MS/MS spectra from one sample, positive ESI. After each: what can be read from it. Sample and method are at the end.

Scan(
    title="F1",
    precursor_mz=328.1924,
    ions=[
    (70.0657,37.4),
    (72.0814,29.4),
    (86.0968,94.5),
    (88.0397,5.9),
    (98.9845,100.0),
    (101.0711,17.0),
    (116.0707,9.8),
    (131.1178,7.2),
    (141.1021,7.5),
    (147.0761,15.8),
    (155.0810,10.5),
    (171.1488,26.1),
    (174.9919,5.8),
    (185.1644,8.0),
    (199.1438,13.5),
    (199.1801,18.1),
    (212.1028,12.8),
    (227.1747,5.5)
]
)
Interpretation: Low-mass fragments fit 116.0707 C5H10NO2+, 101.0711 C4H9N2O+, 88.0397 C3H6NO2+, 86.0968 C5H12N+, 72.0814 C4H10N+, 70.0657 C4H8N+. Often a marker: 86.0968 (leucine or isoleucine immonium), 70.0657 (proline immonium); isomers are possible. Formula: undetermined. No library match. tR 8.6 min.

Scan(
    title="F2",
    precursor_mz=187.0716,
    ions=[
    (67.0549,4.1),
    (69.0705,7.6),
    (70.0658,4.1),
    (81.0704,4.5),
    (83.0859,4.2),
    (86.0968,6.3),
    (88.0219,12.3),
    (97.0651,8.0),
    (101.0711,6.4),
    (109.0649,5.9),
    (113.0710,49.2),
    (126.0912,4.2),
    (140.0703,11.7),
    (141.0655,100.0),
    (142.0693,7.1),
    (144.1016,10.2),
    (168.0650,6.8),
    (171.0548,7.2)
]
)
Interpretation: Low-mass fragments fit 113.0710 C5H9N2O+, 109.0649 C7H9O+, 101.0711 C4H9N2O+, 97.0651 C6H9O+, 69.0705 C5H9+. Formula: undetermined. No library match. tR 8.6 min.

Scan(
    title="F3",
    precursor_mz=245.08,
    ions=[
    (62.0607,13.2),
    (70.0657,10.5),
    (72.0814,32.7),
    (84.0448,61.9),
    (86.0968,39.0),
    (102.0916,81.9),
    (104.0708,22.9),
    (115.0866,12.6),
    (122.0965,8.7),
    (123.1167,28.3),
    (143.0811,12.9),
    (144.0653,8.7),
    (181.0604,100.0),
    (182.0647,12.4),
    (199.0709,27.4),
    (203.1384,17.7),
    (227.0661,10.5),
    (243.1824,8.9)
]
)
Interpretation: Low-mass fragments fit 143.0811 C6H11N2O2+, 115.0866 C5H11N2O+, 104.0708 C4H10NO2+, 102.0916 C5H12NO+, 86.0968 C5H12N+, 84.0448 C4H6NO+, 72.0814 C4H10N+, 70.0657 C4H8N+, 62.0607 C2H8NO+. Often a marker: 86.0968 (leucine or isoleucine immonium), 84.0448 (glutamate or glutamine fragment); isomers are possible. Formula: undetermined. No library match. tR 8.6 min.

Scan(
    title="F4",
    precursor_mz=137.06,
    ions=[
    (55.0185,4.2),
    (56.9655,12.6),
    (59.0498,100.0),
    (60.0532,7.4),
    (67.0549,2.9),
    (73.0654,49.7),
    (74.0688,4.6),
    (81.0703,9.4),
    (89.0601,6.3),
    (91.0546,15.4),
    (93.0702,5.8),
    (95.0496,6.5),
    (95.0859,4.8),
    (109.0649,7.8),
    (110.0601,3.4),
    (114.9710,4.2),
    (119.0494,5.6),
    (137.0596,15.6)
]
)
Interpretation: Low-mass fragments fit 109.0649 C7H9O+, 95.0496 C6H7O+, 93.0702 C7H9+, 91.0546 C7H7+, 81.0703 C6H9+, 73.0654 C4H9O+, 59.0498 C3H7O+. Often a marker: 91.0546 (benzyl or tropylium); isomers are possible. Formula: undetermined. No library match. tR 8.6 min.

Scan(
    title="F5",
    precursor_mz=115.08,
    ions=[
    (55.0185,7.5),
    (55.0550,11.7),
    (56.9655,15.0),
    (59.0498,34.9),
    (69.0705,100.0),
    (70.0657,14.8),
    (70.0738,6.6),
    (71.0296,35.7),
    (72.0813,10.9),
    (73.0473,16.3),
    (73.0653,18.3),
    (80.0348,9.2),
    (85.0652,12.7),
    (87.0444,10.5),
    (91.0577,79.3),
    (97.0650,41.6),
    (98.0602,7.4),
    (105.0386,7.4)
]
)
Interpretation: Formula: undetermined. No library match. tR 8.6 min.

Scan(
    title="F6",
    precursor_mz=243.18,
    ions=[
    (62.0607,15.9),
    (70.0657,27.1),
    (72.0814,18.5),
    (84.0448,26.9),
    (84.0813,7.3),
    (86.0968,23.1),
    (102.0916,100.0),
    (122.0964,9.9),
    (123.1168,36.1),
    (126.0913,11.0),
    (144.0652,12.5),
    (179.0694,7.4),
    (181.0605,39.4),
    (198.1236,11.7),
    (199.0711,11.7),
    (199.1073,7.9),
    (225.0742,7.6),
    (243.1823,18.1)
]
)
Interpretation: Low-mass fragments fit 122.0964 C8H12N+, 102.0916 C5H12NO+, 86.0968 C5H12N+, 84.0448 C4H6NO+, 72.0814 C4H10N+, 62.0607 C2H8NO+. Often a marker: 86.0968 (leucine or isoleucine immonium), 84.0448 (glutamate or glutamine fragment); isomers are possible. Formula: undetermined. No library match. tR 8.6 min.

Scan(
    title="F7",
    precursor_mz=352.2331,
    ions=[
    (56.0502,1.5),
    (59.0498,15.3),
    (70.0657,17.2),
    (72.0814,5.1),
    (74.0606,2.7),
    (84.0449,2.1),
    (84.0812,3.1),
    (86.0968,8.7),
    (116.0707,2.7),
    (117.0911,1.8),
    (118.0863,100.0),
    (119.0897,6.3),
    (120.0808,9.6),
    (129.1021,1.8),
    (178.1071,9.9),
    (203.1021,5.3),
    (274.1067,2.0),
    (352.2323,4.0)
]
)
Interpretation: Low-mass fragments fit 120.0808 C8H10N+, 118.0863 C5H12NO2+, 86.0968 C5H12N+, 72.0814 C4H10N+, 70.0657 C4H8N+, 59.0498 C3H7O+. Often a marker: 70.0657 (proline immonium); isomers are possible. Formula: undetermined. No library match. tR 8.6 min.

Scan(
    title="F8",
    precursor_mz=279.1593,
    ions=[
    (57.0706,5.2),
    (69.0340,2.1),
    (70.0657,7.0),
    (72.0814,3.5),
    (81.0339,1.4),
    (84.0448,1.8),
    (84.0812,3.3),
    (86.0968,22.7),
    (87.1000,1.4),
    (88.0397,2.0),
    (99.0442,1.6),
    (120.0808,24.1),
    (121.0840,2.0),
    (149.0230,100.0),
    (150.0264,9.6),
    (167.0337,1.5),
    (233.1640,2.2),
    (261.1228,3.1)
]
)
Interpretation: Low-mass fragments fit 120.0808 C8H10N+, 86.0968 C5H12N+, 70.0657 C4H8N+, 57.0706 C4H9+. Often a marker: 120.0808 (phenylalanine immonium), 86.0968 (leucine or isoleucine immonium); isomers are possible. Formula: undetermined. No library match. tR 8.7 min.

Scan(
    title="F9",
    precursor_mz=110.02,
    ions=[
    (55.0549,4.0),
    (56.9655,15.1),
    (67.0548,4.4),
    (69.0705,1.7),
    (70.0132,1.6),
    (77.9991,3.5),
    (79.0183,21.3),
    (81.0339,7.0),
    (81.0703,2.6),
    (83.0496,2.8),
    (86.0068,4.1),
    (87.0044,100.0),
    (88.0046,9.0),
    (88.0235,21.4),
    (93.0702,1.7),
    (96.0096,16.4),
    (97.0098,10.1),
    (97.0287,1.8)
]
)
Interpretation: Formula: undetermined. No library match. tR 8.7 min.

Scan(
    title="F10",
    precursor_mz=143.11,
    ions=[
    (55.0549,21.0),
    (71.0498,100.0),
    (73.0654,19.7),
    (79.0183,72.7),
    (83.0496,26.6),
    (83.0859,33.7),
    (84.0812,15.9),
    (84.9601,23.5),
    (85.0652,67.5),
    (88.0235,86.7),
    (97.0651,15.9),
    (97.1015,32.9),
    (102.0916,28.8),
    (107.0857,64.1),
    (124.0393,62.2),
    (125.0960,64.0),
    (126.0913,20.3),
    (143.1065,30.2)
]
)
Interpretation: Formula: undetermined. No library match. tR 8.7 min.

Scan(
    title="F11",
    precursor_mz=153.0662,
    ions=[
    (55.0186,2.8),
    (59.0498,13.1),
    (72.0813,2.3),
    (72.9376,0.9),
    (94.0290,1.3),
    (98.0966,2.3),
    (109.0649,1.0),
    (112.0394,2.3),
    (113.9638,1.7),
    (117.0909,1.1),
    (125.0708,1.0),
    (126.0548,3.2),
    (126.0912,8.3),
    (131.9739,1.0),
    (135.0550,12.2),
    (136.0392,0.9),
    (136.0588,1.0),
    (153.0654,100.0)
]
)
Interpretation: Low-mass fragments fit 112.0394 C5H6NO2+, 109.0649 C7H9O+, 94.0290 C5H4NO+, 59.0498 C3H7O+, 55.0186 C3H3O+. Formula: undetermined. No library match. tR 8.7 min.

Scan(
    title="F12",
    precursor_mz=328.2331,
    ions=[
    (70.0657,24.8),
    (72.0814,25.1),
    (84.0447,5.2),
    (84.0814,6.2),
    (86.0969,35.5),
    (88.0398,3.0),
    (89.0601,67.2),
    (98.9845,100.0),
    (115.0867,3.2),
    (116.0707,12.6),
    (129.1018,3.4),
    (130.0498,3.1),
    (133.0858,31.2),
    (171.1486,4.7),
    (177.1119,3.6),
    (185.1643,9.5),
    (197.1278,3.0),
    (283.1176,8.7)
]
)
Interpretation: Low-mass fragments fit 116.0707 C5H10NO2+, 89.0601 C4H9O2+, 86.0969 C5H12N+, 84.0814 C5H10N+, 84.0447 C4H6NO+, 72.0814 C4H10N+, 70.0657 C4H8N+. Often a marker: 89.0601 (polyethylene glycol unit), 86.0969 (leucine or isoleucine immonium), 70.0657 (proline immonium); isomers are possible. Formula: undetermined. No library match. tR 8.7 min.

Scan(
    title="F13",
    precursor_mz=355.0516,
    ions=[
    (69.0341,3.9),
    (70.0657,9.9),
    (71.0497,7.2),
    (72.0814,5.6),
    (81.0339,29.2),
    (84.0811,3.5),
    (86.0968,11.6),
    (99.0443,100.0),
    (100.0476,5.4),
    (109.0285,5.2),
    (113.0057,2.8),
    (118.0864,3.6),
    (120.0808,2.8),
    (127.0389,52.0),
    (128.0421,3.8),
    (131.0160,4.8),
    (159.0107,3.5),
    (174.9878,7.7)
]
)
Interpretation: Low-mass fragments fit 109.0285 C6H5O2+, 99.0443 C5H7O2+, 86.0968 C5H12N+, 81.0339 C5H5O+, 72.0814 C4H10N+, 71.0497 C4H7O+, 70.0657 C4H8N+. Formula: undetermined. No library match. tR 8.7 min.

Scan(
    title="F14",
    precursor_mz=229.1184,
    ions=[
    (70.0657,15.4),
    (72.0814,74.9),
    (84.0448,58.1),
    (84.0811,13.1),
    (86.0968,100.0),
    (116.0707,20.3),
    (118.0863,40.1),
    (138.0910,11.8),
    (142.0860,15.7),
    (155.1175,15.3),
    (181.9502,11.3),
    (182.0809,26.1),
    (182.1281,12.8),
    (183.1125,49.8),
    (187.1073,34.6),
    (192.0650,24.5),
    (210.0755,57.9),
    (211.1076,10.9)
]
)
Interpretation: Low-mass fragments fit 118.0863 C5H12NO2+, 116.0707 C5H10NO2+, 86.0968 C5H12N+, 84.0811 C5H10N+, 84.0448 C4H6NO+, 72.0814 C4H10N+, 70.0657 C4H8N+. Often a marker: 86.0968 (leucine or isoleucine immonium), 84.0448 (glutamate or glutamine fragment), 70.0657 (proline immonium); isomers are possible. Formula: undetermined. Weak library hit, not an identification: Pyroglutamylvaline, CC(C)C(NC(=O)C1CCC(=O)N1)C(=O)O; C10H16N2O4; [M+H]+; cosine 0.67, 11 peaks. tR 8.7 min.

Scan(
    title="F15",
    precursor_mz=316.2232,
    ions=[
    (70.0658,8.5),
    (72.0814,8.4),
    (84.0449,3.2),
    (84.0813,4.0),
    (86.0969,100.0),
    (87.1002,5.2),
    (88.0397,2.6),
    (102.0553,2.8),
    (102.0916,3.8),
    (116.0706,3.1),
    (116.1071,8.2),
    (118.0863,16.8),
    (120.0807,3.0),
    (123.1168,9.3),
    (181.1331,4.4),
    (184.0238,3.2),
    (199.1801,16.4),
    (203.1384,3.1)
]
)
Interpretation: Low-mass fragments fit 123.1168 C9H15+, 118.0863 C5H12NO2+, 116.1071 C6H14NO+, 86.0969 C5H12N+, 72.0814 C4H10N+, 70.0658 C4H8N+. Often a marker: 86.0969 (leucine or isoleucine immonium); isomers are possible. Formula: undetermined. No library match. tR 8.7 min.

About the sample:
Sample origin: Nostoc punctiforme
Instrument: Q Exactive
Study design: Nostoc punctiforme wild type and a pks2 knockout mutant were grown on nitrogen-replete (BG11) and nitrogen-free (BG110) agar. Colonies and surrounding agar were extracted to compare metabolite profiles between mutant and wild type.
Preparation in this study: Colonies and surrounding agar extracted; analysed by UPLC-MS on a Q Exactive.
Strain: ATCC 29133 (PCC 73102)
Medium: BG110 agar (no nitrogen)
Extract: colony and surrounding agar
Genotype: wild type
Title: Nostoc punctiforme ATCC 29133
